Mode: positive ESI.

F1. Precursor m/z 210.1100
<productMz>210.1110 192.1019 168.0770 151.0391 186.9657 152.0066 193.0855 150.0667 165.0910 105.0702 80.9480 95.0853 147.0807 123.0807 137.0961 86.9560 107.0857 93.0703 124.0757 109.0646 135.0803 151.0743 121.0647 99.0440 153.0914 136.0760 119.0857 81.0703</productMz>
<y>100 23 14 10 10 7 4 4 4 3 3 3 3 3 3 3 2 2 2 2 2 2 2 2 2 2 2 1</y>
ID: Composition C9H17NNaO3+; not identified further. Another ion of the same compound would help confirm this. Retention time: 246 s.

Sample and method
Source given for the study: environmental samples
Mass spectrometer: Q Exactive
Preparation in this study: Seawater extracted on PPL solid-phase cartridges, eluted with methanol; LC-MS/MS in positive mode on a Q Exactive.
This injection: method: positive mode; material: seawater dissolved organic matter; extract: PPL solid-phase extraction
Data set: Marine DOM Hawaii K-Bay Survey
Accession: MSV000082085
